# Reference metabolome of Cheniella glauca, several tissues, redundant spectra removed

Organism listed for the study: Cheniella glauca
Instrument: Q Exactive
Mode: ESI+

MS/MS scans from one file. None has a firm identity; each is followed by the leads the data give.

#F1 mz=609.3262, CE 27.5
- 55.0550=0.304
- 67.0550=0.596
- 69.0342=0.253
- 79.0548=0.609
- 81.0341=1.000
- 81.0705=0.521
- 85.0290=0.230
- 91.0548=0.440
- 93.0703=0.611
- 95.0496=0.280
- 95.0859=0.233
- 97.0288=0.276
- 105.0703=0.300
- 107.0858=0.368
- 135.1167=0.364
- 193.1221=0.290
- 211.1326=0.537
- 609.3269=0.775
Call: Ion formula probably C32H49O11+.
Assigned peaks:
  609.3269 = C32H49O11+ precursor
  211.1326 = C12H19O3+
  193.1221 = C12H17O2+
  135.1167 = C10H15+
  107.0858 = C8H11+
  105.0703 = C8H9+
  97.0288 = C5H5O2+
  95.0859 = C7H11+
  95.0496 = C6H7O+
  93.0703 = C7H9+
  91.0548 = C7H7+
  85.0290 = C4H5O2+
  81.0705 = C6H9+
  81.0341 = C5H5O+
  79.0548 = C6H7+
  69.0342 = C4H5O+
  67.0550 = C5H7+
  55.0550 = C4H7+

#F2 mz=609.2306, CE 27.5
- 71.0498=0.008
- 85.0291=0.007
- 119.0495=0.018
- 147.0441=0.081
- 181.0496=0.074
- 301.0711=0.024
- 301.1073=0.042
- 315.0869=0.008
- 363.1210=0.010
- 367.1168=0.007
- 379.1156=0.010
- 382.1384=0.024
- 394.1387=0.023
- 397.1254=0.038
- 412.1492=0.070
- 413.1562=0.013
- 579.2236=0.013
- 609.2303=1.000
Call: Ion formula probably C31H38NaO11+.
Assigned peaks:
  609.2303 = C31H38NaO11+ precursor
  413.1562 = C21H26NaO7+
  412.1492 = C21H25NaO7+•
  397.1254 = C20H22NaO7+
  394.1387 = C21H23NaO6+•
  382.1384 = C20H23NaO6+•
  379.1156 = C20H20NaO6+
  367.1168 = C21H19O6+
  363.1210 = C20H20NaO5+
  315.0869 = C17H15O6+
  301.1073 = C17H17O5+
  301.0711 = C16H13O6+
  181.0496 = C9H9O4+
  147.0441 = C9H7O2+
  119.0495 = C8H7O+
  85.0291 = C4H5O2+
  71.0498 = C4H7O+

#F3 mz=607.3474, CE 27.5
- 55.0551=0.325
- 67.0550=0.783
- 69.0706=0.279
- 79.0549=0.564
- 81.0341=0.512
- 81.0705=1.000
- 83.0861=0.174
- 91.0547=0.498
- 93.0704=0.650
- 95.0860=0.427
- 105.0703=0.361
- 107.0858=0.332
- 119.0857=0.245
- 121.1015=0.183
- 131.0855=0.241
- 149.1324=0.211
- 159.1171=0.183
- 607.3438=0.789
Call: Low-mass fragments fit 159.1171 C12H15+, 149.1324 C11H17+, 131.0855 C10H11+, 121.1015 C9H13+, 119.0857 C9H11+, 107.0858 C8H11+, 105.0703 C8H9+, 95.0860 C7H11+. No formula scored well. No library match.

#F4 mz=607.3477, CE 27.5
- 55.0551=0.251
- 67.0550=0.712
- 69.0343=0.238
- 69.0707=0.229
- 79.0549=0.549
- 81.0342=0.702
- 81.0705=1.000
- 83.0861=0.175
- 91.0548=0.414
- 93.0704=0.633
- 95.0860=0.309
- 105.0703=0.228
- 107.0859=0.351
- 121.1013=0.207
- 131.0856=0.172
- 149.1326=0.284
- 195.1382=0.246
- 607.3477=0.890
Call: Ion formula probably C33H51O10+.
Assigned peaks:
  607.3477 = C33H51O10+ precursor
  195.1382 = C12H19O2+
  149.1326 = C11H17+
  131.0856 = C10H11+
  121.1013 = C9H13+
  107.0859 = C8H11+
  105.0703 = C8H9+
  95.0860 = C7H11+
  93.0704 = C7H9+
  91.0548 = C7H7+
  83.0861 = C6H11+
  81.0705 = C6H9+
  81.0342 = C5H5O+
  79.0549 = C6H7+
  69.0707 = C5H9+
  69.0343 = C4H5O+
  67.0550 = C5H7+
  55.0551 = C4H7+

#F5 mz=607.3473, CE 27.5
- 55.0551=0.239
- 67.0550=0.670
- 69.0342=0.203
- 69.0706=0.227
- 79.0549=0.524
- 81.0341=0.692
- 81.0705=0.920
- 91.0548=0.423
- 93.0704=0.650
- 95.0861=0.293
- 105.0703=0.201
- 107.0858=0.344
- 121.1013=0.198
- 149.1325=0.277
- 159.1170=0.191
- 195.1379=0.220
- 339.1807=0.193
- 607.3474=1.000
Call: Ion formula probably C33H51O10+.
Assigned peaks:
  607.3474 = C33H51O10+ precursor
  339.1807 = C18H27O6+
  195.1379 = C12H19O2+
  159.1170 = C12H15+
  149.1325 = C11H17+
  121.1013 = C9H13+
  107.0858 = C8H11+
  105.0703 = C8H9+
  95.0861 = C7H11+
  93.0704 = C7H9+
  91.0548 = C7H7+
  81.0705 = C6H9+
  81.0341 = C5H5O+
  79.0549 = C6H7+
  69.0706 = C5H9+
  69.0342 = C4H5O+
  67.0550 = C5H7+
  55.0551 = C4H7+

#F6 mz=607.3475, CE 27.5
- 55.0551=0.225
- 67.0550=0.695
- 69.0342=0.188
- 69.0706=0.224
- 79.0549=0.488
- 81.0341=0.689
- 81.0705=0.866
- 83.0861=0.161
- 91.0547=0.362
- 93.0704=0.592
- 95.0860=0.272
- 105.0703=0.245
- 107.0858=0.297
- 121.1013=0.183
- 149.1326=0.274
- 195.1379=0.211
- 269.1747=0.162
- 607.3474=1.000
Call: Ion formula probably C33H51O10+.
Assigned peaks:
  607.3474 = C33H51O10+ precursor
  269.1747 = C15H25O4+
  195.1379 = C12H19O2+
  149.1326 = C11H17+
  121.1013 = C9H13+
  107.0858 = C8H11+
  105.0703 = C8H9+
  95.0860 = C7H11+
  93.0704 = C7H9+
  91.0547 = C7H7+
  83.0861 = C6H11+
  81.0705 = C6H9+
  81.0341 = C5H5O+
  79.0549 = C6H7+
  69.0706 = C5H9+
  69.0342 = C4H5O+
  67.0550 = C5H7+
  55.0551 = C4H7+

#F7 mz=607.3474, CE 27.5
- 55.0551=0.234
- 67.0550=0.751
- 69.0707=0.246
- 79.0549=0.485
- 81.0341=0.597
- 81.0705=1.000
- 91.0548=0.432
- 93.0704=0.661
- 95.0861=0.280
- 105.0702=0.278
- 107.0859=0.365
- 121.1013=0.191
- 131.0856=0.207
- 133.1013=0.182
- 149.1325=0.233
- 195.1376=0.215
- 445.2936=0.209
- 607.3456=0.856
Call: Ion formula probably C33H51O10+.
Assigned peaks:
  607.3456 = C33H51O10+ precursor
  445.2936 = C27H41O5+
  195.1376 = C12H19O2+
  149.1325 = C11H17+
  133.1013 = C10H13+
  131.0856 = C10H11+
  121.1013 = C9H13+
  107.0859 = C8H11+
  105.0702 = C8H9+
  95.0861 = C7H11+
  93.0704 = C7H9+
  91.0548 = C7H7+
  81.0705 = C6H9+
  81.0341 = C5H5O+
  79.0549 = C6H7+
  69.0707 = C5H9+
  67.0550 = C5H7+
  55.0551 = C4H7+

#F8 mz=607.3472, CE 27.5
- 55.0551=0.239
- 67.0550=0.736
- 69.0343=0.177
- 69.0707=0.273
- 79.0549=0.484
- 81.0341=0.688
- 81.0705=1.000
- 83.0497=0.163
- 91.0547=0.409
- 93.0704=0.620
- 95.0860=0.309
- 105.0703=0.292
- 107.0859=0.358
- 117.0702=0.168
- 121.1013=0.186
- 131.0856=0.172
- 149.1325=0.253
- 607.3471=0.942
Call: Ion formula probably C33H51O10+.
Assigned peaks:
  607.3471 = C33H51O10+ precursor
  149.1325 = C11H17+
  131.0856 = C10H11+
  121.1013 = C9H13+
  117.0702 = C9H9+
  107.0859 = C8H11+
  105.0703 = C8H9+
  95.0860 = C7H11+
  93.0704 = C7H9+
  91.0547 = C7H7+
  83.0497 = C5H7O+
  81.0705 = C6H9+
  81.0341 = C5H5O+
  79.0549 = C6H7+
  69.0707 = C5H9+
  69.0343 = C4H5O+
  67.0550 = C5H7+
  55.0551 = C4H7+

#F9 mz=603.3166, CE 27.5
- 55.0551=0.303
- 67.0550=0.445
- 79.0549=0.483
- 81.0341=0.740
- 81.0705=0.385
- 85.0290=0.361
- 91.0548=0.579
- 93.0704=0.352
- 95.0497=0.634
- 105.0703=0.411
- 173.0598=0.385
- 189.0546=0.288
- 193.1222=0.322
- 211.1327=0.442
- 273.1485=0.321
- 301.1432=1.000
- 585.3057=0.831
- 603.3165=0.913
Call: Ion formula probably C33H47O10+.
Assigned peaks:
  603.3165 = C33H47O10+ precursor
  585.3057 = C33H45O9+ loss of H2O
  301.1432 = C18H21O4+
  273.1485 = C17H21O3+
  211.1327 = C12H19O3+
  193.1222 = C12H17O2+
  189.0546 = C11H9O3+
  173.0598 = C11H9O2+
  105.0703 = C8H9+
  95.0497 = C6H7O+
  93.0704 = C7H9+
  91.0548 = C7H7+
  85.0290 = C4H5O2+
  81.0705 = C6H9+
  81.0341 = C5H5O+
  79.0549 = C6H7+
  67.0550 = C5H7+
  55.0551 = C4H7+

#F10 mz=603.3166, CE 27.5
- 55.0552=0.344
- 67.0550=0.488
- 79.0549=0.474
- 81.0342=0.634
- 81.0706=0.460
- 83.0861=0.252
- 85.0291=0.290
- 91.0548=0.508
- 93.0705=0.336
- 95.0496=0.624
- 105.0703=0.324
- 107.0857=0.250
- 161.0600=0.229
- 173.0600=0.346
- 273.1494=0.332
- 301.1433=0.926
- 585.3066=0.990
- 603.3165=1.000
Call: Ion formula probably C33H47O10+.
Assigned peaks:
  603.3165 = C33H47O10+ precursor
  585.3066 = C33H45O9+ loss of H2O
  301.1433 = C18H21O4+
  273.1494 = C17H21O3+
  173.0600 = C11H9O2+
  161.0600 = C10H9O2+
  107.0857 = C8H11+
  105.0703 = C8H9+
  95.0496 = C6H7O+
  93.0705 = C7H9+
  91.0548 = C7H7+
  85.0291 = C4H5O2+
  83.0861 = C6H11+
  81.0706 = C6H9+
  81.0342 = C5H5O+
  79.0549 = C6H7+
  67.0550 = C5H7+
  55.0552 = C4H7+

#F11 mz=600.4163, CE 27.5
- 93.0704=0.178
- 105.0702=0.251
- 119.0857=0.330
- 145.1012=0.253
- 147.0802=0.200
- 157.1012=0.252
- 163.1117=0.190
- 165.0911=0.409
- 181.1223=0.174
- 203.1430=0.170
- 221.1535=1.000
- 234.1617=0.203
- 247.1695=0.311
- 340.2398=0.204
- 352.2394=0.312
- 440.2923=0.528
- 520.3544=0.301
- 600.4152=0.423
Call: Low-mass fragments fit 165.0911 C10H13O2+, 163.1117 C11H15O+, 157.1012 C12H13+, 145.1012 C11H13+, 119.0857 C9H11+, 105.0702 C8H9+. Formula candidates: C36H59NO4P+ (score 0.09, explains 100%). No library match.

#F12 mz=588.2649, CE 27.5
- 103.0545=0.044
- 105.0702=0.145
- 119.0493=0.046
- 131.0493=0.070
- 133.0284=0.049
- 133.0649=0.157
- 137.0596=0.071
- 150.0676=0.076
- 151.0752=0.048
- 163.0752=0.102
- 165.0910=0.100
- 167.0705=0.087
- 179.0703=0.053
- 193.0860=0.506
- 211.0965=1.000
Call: Tentatively COc1cc(C(O)C(CO)Oc2c(OC)cc(CCCO)cc2OC)ccc1OC1OC(CO)C(O)C(O)C1O or a related isomer (C27H38O13, [M+NH4]+).
Assigned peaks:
  211.0965 = C11H15O4+
  193.0860 = C11H13O3+
  179.0703 = C10H11O3+
  167.0705 = C9H11O3+
  165.0910 = C10H13O2+
  163.0752 = C10H11O2+
  151.0752 = C9H11O2+
  137.0596 = C8H9O2+
  133.0649 = C9H9O+
  133.0284 = C8H5O2+
  131.0493 = C9H7O+
  119.0493 = C8H7O+
  105.0702 = C8H9+
  103.0545 = C8H7+

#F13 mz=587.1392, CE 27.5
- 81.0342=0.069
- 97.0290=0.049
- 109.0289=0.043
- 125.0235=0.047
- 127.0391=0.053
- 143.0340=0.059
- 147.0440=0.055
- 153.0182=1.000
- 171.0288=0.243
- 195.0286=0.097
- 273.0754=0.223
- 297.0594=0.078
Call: Tentatively Prunin 6''-O-gallate, O=C(OCC1OC(Oc2cc(O)c3c(c2)OC(c2ccc(O)cc2)CC3=O)C(O)C(O)C1O)c1cc(O)c(O)c(O)c1 or a related isomer (C28H26O14, [M+H]+).
Assigned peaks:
  273.0754 = C15H13O5+
  195.0286 = C9H7O5+
  171.0288 = C7H7O5+
  153.0182 = C7H5O4+
  147.0440 = C9H7O2+
  143.0340 = C6H7O4+
  127.0391 = C6H7O3+
  125.0235 = C6H5O3+
  109.0289 = C6H5O2+
  97.0290 = C5H5O2+
  81.0342 = C5H5O+
Possible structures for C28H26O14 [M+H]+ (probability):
  0.35 Prunin 6''-O-gallate, O=C(OCC1OC(Oc2cc(O)c3c(c2)OC(c2ccc(O)cc2)CC3=O)C(O)C(O)C1O)c1cc(O)c(O)c(O)c1
  0.03 O=C(OC1C(O)C(CO)OC(Oc2cc(O)c3c(c2)OC(c2ccc(O)cc2)CC3=O)C1O)c1cc(O)c(O)c(O)c1
  0.62 other

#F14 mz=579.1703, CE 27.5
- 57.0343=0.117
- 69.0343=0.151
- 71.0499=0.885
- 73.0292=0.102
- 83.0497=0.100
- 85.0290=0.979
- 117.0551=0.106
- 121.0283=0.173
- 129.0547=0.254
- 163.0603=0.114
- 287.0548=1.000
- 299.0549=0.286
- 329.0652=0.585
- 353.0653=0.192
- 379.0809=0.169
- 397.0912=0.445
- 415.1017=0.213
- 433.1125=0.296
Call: Likely formula C27H30O14 ([M+H]+, ion C27H31O14+).
Assigned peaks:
  433.1125 = C21H21O10+
  415.1017 = C21H19O9+
  397.0912 = C21H17O8+
  353.0653 = C19H13O7+
  329.0652 = C17H13O7+
  299.0549 = C16H11O6+
  287.0548 = C15H11O6+
  163.0603 = C6H11O5+
  129.0547 = C6H9O3+
  121.0283 = C7H5O2+
  117.0551 = C5H9O3+
  85.0290 = C4H5O2+
  83.0497 = C5H7O+
  73.0292 = C3H5O2+
  71.0499 = C4H7O+
  69.0343 = C4H5O+
  57.0343 = C3H5O+
Possible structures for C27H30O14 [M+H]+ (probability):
  0.23 CC1OC(OC2C(Oc3c(-c4ccc(O)cc4)oc4cc(O)cc(O)c4c3=O)OC(C)C(O)C2O)C(O)C(O)C1O
  0.04 CC1OC(OC2C(C)OC(Oc3c(-c4ccc(O)cc4)oc4cc(O)cc(O)c4c3=O)C(O)C2O)C(O)C(O)C1O
  0.04 CC1OC(OC2C(O)C(C)OC(Oc3c(-c4ccc(O)cc4)oc4cc(O)cc(O)c4c3=O)C2O)C(O)C(O)C1O
  0.69 other

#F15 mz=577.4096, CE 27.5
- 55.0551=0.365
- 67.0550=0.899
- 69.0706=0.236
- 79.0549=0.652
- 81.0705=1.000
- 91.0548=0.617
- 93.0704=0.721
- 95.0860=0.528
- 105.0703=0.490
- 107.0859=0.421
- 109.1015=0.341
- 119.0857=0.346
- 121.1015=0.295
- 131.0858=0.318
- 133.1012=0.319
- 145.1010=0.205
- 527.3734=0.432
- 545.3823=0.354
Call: Likely formula C34H56O7 ([M+H]+, ion C34H57O7+).
Assigned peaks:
  545.3823 = C33H53O6+ loss of CH4O
  527.3734 = C33H51O5+ loss of CH6O2
  145.1010 = C11H13+
  133.1012 = C10H13+
  131.0858 = C10H11+
  121.1015 = C9H13+
  119.0857 = C9H11+
  109.1015 = C8H13+
  107.0859 = C8H11+
  105.0703 = C8H9+
  95.0860 = C7H11+
  93.0704 = C7H9+
  91.0548 = C7H7+
  81.0705 = C6H9+
  79.0549 = C6H7+
  69.0706 = C5H9+
  67.0550 = C5H7+
  55.0551 = C4H7+

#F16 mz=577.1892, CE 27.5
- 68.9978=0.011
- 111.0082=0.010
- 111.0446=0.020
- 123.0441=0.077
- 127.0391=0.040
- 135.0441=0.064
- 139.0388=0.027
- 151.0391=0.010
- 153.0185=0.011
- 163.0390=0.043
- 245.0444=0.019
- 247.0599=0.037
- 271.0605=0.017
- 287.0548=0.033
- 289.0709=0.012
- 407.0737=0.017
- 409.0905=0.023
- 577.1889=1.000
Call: Likely formula C26H34O13 ([M+Na]+, ion C26H34NaO13+).
Assigned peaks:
  577.1889 = C26H34NaO13+ precursor
  289.0709 = C15H13O6+
  287.0548 = C15H11O6+
  271.0605 = C15H11O5+
  247.0599 = C13H11O5+
  245.0444 = C13H9O5+
  163.0390 = C9H7O3+
  153.0185 = C7H5O4+
  151.0391 = C8H7O3+
  139.0388 = C7H7O3+
  135.0441 = C8H7O2+
  127.0391 = C6H7O3+
  123.0441 = C7H7O2+
  111.0446 = C6H7O2+
  111.0082 = C5H3O3+
  68.9978 = C3HO2+

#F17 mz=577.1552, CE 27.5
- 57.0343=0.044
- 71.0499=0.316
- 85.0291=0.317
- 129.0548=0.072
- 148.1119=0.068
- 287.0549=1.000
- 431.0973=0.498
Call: Likely formula C27H28O14 ([M+H]+, ion C27H29O14+). Class: Flavonoids.
Assigned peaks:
  431.0973 = C21H19O10+
  287.0549 = C15H11O6+
  129.0548 = C6H9O3+
  85.0291 = C4H5O2+
  71.0499 = C4H7O+
  57.0343 = C3H5O+

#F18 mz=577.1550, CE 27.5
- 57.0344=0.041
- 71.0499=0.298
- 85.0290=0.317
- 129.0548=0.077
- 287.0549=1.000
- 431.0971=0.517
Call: Likely formula C27H28O14 ([M+H]+, ion C27H29O14+). Class: Flavonoids.
Assigned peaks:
  431.0971 = C21H19O10+
  287.0549 = C15H11O6+
  129.0548 = C6H9O3+
  85.0290 = C4H5O2+
  71.0499 = C4H7O+
  57.0344 = C3H5O+

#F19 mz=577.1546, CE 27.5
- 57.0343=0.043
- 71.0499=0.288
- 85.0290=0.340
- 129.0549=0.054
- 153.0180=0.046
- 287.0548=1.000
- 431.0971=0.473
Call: Likely formula C27H28O14 ([M+H]+, ion C27H29O14+). Class: Flavonoids.
Assigned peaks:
  431.0971 = C21H19O10+
  287.0548 = C15H11O6+
  153.0180 = C7H5O4+
  129.0549 = C6H9O3+
  85.0290 = C4H5O2+
  71.0499 = C4H7O+
  57.0343 = C3H5O+

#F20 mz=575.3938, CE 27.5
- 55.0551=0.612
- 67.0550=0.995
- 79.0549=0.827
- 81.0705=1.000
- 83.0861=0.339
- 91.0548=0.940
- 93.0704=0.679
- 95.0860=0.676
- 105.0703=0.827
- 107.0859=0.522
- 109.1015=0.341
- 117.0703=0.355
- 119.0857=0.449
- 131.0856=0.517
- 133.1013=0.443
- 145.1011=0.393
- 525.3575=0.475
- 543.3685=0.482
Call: Likely formula C34H54O7 ([M+H]+, ion C34H55O7+).
Assigned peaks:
  543.3685 = C33H51O6+ loss of CH4O
  525.3575 = C33H49O5+ loss of CH6O2
  145.1011 = C11H13+
  133.1013 = C10H13+
  131.0856 = C10H11+
  119.0857 = C9H11+
  117.0703 = C9H9+
  109.1015 = C8H13+
  107.0859 = C8H11+
  105.0703 = C8H9+
  95.0860 = C7H11+
  93.0704 = C7H9+
  91.0548 = C7H7+
  83.0861 = C6H11+
  81.0705 = C6H9+
  79.0549 = C6H7+
  67.0550 = C5H7+
  55.0551 = C4H7+

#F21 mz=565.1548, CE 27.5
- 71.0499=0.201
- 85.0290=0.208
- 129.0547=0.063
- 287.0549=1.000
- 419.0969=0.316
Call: Tentatively CC1OC(Oc2c(-c3ccc(O)cc3)oc3cc(OC4OCC(O)C(O)C4O)cc(O)c3c2=O)C(O)C(O)C1O or a related isomer (C26H28O14, [M+H]+). Class: Flavonoids.
Assigned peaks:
  419.0969 = C20H19O10+
  287.0549 = C15H11O6+
  129.0547 = C6H9O3+
  85.0290 = C4H5O2+
  71.0499 = C4H7O+
Possible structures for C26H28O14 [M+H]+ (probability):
  0.06 CC1OC(Oc2c(-c3ccc(O)cc3)oc3cc(OC4OC(CO)C(O)C4O)cc(O)c3c2=O)C(O)C(O)C1O
  0.05 CC1OC(Oc2c(-c3ccc(O)cc3)oc3cc(OC4OCC(O)C(O)C4O)cc(O)c3c2=O)C(O)C(O)C1O
  0.03 Kaempferol 3-rhamnoside 4'-xyloside, CC1OC(Oc2c(-c3ccc(OC4OCC(O)C(O)C4O)cc3)oc3cc(O)cc(O)c3c2=O)C(O)C(O)C1O
  0.86 other

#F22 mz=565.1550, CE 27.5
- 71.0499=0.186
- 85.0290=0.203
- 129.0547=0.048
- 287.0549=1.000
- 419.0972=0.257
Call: Tentatively CC1OC(Oc2c(-c3ccc(O)cc3)oc3cc(OC4OCC(O)C(O)C4O)cc(O)c3c2=O)C(O)C(O)C1O or a related isomer (C26H28O14, [M+H]+). Class: Flavonoids.
Assigned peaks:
  419.0972 = C20H19O10+
  287.0549 = C15H11O6+
  129.0547 = C6H9O3+
  85.0290 = C4H5O2+
  71.0499 = C4H7O+
Possible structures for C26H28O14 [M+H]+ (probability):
  0.06 CC1OC(Oc2c(-c3ccc(O)cc3)oc3cc(OC4OC(CO)C(O)C4O)cc(O)c3c2=O)C(O)C(O)C1O
  0.05 CC1OC(Oc2c(-c3ccc(O)cc3)oc3cc(OC4OCC(O)C(O)C4O)cc(O)c3c2=O)C(O)C(O)C1O
  0.03 Kaempferol 3-rhamnoside 4'-xyloside, CC1OC(Oc2c(-c3ccc(OC4OCC(O)C(O)C4O)cc3)oc3cc(O)cc(O)c3c2=O)C(O)C(O)C1O
  0.86 other

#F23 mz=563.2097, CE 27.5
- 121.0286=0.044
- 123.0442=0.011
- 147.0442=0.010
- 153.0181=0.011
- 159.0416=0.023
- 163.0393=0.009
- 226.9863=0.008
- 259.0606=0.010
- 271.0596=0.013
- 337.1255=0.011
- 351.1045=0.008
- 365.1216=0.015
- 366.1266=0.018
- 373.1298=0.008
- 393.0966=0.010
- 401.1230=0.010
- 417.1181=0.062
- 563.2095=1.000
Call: Low-mass fragments fit 123.0442 C7H7O2+. No formula scored well. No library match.

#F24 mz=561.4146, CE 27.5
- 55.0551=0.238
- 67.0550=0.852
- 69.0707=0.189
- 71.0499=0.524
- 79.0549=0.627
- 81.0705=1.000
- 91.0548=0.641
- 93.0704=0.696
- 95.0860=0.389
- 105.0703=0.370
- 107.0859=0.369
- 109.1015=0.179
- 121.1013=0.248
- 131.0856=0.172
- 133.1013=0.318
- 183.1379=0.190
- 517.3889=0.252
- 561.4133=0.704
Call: Ion formula probably C34H57O6+.
Assigned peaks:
  561.4133 = C34H57O6+ precursor
  517.3889 = C32H53O5+ loss of C2H4O
  183.1379 = C11H19O2+
  133.1013 = C10H13+
  131.0856 = C10H11+
  121.1013 = C9H13+
  109.1015 = C8H13+
  107.0859 = C8H11+
  105.0703 = C8H9+
  95.0860 = C7H11+
  93.0704 = C7H9+
  91.0548 = C7H7+
  81.0705 = C6H9+
  79.0549 = C6H7+
  71.0499 = C4H7O+
  69.0707 = C5H9+
  67.0550 = C5H7+
  55.0551 = C4H7+

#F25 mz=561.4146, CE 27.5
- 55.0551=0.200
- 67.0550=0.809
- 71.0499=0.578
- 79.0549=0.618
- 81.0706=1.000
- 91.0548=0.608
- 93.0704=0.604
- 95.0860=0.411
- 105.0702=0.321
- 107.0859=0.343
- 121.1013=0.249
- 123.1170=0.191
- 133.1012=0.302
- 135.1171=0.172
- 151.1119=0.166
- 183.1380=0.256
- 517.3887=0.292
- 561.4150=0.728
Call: Ion formula probably C34H57O6+.
Assigned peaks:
  561.4150 = C34H57O6+ precursor
  517.3887 = C32H53O5+ loss of C2H4O
  183.1380 = C11H19O2+
  151.1119 = C10H15O+
  135.1171 = C10H15+
  133.1012 = C10H13+
  123.1170 = C9H15+
  121.1013 = C9H13+
  107.0859 = C8H11+
  105.0702 = C8H9+
  95.0860 = C7H11+
  93.0704 = C7H9+
  91.0548 = C7H7+
  81.0706 = C6H9+
  79.0549 = C6H7+
  71.0499 = C4H7O+
  67.0550 = C5H7+
  55.0551 = C4H7+
